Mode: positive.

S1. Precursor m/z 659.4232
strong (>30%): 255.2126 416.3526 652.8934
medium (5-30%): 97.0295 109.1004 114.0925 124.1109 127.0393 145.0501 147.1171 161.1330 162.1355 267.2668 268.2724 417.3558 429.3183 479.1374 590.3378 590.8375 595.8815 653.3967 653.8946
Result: Low-mass fragments fit 114.0925 C6H12NO+, 97.0295 C5H5O2+. No confident formula. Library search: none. It comes off at 6.3 min.

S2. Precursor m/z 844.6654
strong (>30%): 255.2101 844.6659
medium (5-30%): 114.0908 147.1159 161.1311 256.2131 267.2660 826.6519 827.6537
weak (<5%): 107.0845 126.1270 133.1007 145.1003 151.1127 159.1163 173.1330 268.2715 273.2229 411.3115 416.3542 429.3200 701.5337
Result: Tentative composition C51H90NO8+. It comes off at 6.3 min.
Candidates for C51H89NO8 [M+H]+, with the chance of each: 5% CCCCCCCCCCCCCCCCCC(=O)OCC1OC(OC2CCC3(C)C(CCC4C3CCC3(C)C4CC4OC5(CCC(C)CN5)C(C)C43)C2)C(O)C(O)C1O (in silico); 5% CCCCCCCCCCCCCCCCCC(=O)OC1C(OC2CCC3(C)C(CCC4C3CCC3(C)C4CC4OC5(CCC(C)CN5)C(C)C43)C2)OC(CO)C(O)C1O (in silico); 90% something else
Assigned peaks: 107.0845: C8H11+; 114.0908: C6H12NO+; 133.1007: C10H13+; 145.1003: C11H13+; 151.1127: C10H15O+; 159.1163: C12H15+; 173.1330: C13H17+; 267.2660: C18H35O+; 411.3115: C24H43O5+; 429.3200: C24H45O6+; 701.5337: C43H73O7+; 826.6519: C51H88NO7+; 844.6659: C51H90NO8+ precursor

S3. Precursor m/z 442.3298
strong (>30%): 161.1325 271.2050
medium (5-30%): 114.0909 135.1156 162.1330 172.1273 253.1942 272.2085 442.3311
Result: Likely formula C28H43NO3 ([M+H]+, ion C28H44NO3+). Likely class: Steroids and steroid derivatives. It comes off at 6.6 min.
Candidates for C28H43NO3 [M+H]+, with the chance of each: 13% CC1CCC2(OC3CC4C5CC=C6CC(O)CCC6(C)C5CCC4(C)C3C2C)N(C=O)C1 (in silico); 87% something else
Assigned peaks: 114.0909: C6H12NO+; 135.1156: C10H15+; 253.1942: C19H25+; 271.2050: C19H27O+; 442.3311: C28H44NO3+ precursor

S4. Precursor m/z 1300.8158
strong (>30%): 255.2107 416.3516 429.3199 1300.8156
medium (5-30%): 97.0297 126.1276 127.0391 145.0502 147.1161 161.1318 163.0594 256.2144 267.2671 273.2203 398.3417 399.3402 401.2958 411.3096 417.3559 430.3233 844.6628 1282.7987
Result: Precursor loses H2O to 1282.7987. No confident formula. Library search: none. It comes off at 6.3 min.

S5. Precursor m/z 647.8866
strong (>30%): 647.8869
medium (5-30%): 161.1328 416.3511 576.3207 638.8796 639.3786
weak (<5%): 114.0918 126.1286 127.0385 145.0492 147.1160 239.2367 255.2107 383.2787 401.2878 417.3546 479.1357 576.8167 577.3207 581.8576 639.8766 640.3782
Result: No confident formula. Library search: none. It comes off at 5.9 min.

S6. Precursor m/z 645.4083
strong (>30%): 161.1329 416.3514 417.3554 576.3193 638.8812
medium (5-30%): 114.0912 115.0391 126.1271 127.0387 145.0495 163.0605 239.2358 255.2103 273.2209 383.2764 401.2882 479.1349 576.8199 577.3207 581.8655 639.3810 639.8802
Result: Low-mass fragments fit 115.0391 C5H7O3+. No confident formula. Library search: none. It comes off at 5.9 min.

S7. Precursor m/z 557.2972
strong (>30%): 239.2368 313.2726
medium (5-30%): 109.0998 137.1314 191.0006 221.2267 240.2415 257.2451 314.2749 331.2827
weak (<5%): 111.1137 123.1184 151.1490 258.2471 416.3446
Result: A weak lead: SQMG 16:0, C25H48O11S, [M+H]+. It comes off at 5.7 min.
Assigned peaks: 109.0998: C8H13+; 137.1314: C10H17+; 191.0006: C6H7O5S+; 221.2267: C16H29+; 239.2368: C16H31O+; 313.2726: C19H37O3+; 331.2827: C19H39O4+

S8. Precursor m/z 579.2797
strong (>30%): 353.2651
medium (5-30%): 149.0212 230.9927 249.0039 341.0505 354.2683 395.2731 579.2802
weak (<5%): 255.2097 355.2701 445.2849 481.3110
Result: Probably SQMG 16:0, C25H48O11S, as [M+Na]+. It comes off at 5.7 min.
Assigned peaks: 341.0505: C9H18NaO10S+; 353.2651: C19H38NaO4+; 395.2731: C21H40NaO5+; 579.2802: C25H48NaO11S+ precursor

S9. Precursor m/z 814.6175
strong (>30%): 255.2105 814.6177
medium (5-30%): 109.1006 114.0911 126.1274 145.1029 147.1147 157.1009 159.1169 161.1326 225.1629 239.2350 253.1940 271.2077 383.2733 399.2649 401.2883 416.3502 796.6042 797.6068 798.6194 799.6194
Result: Precursor loses H2O to 796.6042. Low-mass fragments fit 159.1169 C12H15+, 157.1009 C12H13+. No confident formula. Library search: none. It comes off at 5.9 min.

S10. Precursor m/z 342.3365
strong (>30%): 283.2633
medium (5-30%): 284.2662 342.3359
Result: Likely hexadecanoylcholine, CCCCCCCCCCCCCCCC(=O)OCC[N+](C)(C)C or a close isomer (C21H44NO2, [M]+). It comes off at 6.3 min.
Candidates for C21H44NO2 [M]+, with the chance of each: 73% hexadecanoylcholine, CCCCCCCCCCCCCCCC(=O)OCC[N+](C)(C)C; 27% something else
Assigned peaks: 283.2633: C18H35O2+; 342.3359: C21H44NO2+ precursor

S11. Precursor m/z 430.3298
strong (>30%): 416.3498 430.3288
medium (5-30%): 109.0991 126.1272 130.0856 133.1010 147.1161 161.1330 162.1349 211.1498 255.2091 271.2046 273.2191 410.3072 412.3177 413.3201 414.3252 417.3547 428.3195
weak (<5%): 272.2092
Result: Tentative composition C27H44NO3+. It comes off at 5.2 min.

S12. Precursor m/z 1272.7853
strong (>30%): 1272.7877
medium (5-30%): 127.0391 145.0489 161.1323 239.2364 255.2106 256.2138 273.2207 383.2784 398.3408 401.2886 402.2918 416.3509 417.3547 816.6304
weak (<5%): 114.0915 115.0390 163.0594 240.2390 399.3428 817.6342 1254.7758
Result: Likely formula C66H113NO22 ([M+H]+, ion C66H114NO22+). It comes off at 5.9 min.
Assigned peaks: 114.0915: C6H12NO+; 115.0390: C5H7O3+; 163.0594: C6H11O5+; 239.2364: C16H31O+; 383.2784: C22H39O5+; 398.3408: C27H44NO+; 401.2886: C22H41O6+; 816.6304: C49H86NO8+; 1254.7758: C66H112NO21+; 1272.7877: C66H114NO22+ precursor

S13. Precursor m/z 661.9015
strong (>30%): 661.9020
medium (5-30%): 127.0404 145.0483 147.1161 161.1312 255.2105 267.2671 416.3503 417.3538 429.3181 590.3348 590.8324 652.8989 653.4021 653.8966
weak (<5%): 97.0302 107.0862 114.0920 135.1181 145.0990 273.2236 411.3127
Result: Low-mass fragments fit 114.0920 C6H12NO+, 107.0862 C8H11+. No confident formula. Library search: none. It comes off at 6.3 min.

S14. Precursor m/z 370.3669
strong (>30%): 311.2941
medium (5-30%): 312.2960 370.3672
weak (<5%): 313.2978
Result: Likely Choline stearate, CCCCCCCCCCCCCCCCCC(=O)OCC[N+](C)(C)C or a close isomer (C23H48NO2, [M]+). It comes off at 6.9 min.
Candidates for C23H48NO2 [M]+, with the chance of each: 80% Choline stearate, CCCCCCCCCCCCCCCCCC(=O)OCC[N+](C)(C)C; 20% something else
Assigned peaks: 311.2941: C20H39O2+; 370.3672: C23H48NO2+ precursor

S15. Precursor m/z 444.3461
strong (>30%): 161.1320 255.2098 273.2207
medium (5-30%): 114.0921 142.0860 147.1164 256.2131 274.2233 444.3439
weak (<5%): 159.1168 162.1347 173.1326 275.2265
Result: [M+H]+ of C28H45NO3; a weak lead is CC1CCC2(OC3CC4C5CCC6CC(O)CCC6(C)C5CCC4(C)C3C2C)N(C=O)C1 or something close to it. Likely class: Steroids and steroid derivatives. It comes off at 6.4 min.
Candidates for C28H45NO3 [M+H]+, with the chance of each: 30% CC1CCC2(OC3CC4C5CCC6CC(O)CCC6(C)C5CCC4(C)C3C2C)N(C=O)C1; 5% CC1CCC2(NC1)OC1CC3C4CCC5CC(OC=O)CCC5(C)C4CCC3(C)C1C2C (in silico); 65% something else
Assigned peaks: 114.0921: C6H12NO+; 142.0860: C7H12NO2+; 159.1168: C12H15+; 444.3439: C28H46NO3+ precursor

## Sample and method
Source: Solanum lycopersicum
Instrument: maXis
This injection: method: maXis QTOF, C18, positive mode; material: dead petiole
Study: 3D Nightshade MaXis
Accession: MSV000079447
